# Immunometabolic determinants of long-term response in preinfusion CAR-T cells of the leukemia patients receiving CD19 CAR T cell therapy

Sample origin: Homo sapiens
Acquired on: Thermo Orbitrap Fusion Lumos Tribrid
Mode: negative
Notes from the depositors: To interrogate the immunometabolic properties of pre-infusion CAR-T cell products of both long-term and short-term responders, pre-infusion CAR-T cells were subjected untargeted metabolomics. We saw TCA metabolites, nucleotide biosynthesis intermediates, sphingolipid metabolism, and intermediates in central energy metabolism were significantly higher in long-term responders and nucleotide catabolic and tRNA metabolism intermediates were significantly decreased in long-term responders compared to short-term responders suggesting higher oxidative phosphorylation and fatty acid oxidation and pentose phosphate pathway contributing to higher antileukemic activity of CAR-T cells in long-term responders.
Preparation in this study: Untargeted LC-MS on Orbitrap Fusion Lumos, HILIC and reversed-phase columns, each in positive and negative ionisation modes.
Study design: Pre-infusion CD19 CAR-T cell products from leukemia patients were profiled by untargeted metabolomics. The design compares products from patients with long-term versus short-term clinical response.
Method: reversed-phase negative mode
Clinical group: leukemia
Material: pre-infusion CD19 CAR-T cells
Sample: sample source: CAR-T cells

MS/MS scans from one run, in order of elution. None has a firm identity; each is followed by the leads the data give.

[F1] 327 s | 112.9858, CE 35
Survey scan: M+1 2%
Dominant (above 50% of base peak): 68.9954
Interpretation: Losses from the precursor: CO2 to 68.9954. Likely Trifluoroacetic acid, O=C(O)C(F)(F)F (C2HF3O2, [M-H]-). Class: Carboxylic acids and derivatives. This scan alone may not settle the call.
Candidates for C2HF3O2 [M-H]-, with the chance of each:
77% Trifluoroacetic acid, O=C(O)C(F)(F)F
23% other

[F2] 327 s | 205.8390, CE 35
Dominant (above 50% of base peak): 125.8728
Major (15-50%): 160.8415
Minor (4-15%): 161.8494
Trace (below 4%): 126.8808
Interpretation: Reads as inorganic or metal-containing ion.

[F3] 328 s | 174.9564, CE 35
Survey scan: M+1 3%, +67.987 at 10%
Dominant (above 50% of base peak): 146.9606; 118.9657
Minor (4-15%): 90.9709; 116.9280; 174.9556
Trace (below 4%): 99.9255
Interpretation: Likely calcium adduct ion: CaC3H3O6-.

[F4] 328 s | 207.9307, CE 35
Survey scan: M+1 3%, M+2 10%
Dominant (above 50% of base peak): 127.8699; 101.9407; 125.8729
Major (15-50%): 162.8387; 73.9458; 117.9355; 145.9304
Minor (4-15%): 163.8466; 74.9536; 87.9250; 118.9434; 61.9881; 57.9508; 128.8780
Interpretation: Reads as inorganic or metal-containing ion.

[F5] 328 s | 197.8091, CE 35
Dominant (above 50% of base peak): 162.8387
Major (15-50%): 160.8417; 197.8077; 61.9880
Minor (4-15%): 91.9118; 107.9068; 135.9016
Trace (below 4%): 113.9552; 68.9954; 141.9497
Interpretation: Reads as inorganic or metal-containing ion.

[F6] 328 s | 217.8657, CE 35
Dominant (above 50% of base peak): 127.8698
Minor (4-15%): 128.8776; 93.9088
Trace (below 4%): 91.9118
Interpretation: Reads as inorganic or metal-containing ion.

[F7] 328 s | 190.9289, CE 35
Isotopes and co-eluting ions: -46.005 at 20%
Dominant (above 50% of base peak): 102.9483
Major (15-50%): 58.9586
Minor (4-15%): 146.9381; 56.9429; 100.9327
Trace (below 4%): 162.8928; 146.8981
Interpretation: Reads as inorganic or metal-containing ion.

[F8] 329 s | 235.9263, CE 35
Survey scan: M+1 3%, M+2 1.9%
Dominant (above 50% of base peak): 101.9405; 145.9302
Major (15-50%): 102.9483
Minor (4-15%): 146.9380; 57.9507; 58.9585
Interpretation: Reads as inorganic or metal-containing ion.

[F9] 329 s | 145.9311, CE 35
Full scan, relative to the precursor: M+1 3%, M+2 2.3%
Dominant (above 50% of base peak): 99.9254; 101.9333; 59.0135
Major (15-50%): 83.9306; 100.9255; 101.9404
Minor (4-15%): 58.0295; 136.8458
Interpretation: Reads as inorganic or metal-containing ion.

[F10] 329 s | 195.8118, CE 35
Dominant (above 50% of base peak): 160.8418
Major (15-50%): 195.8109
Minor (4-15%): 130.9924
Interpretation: Reads as inorganic or metal-containing ion.

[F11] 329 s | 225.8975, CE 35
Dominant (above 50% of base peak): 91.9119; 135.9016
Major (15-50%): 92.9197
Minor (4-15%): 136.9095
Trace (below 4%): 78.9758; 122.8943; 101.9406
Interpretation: Reads as inorganic or metal-containing ion.

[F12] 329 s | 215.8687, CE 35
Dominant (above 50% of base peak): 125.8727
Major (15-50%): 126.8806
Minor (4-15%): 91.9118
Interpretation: Reads as inorganic or metal-containing ion.

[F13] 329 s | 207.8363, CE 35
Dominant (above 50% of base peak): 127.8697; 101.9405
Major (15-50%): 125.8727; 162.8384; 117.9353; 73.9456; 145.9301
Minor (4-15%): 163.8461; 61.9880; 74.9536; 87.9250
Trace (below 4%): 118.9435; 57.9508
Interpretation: Reads as inorganic or metal-containing ion. The spectrum may be mixed.

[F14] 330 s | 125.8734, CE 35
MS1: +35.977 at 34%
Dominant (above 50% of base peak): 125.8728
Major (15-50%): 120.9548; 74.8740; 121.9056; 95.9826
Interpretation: Reads as inorganic or metal-containing ion.

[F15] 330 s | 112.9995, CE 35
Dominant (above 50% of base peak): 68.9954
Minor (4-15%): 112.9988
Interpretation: Ion formula probably C3HN2O3-. This scan alone may not settle the call. Much of the strong signal is not assigned to this ion. The spectrum may be mixed.
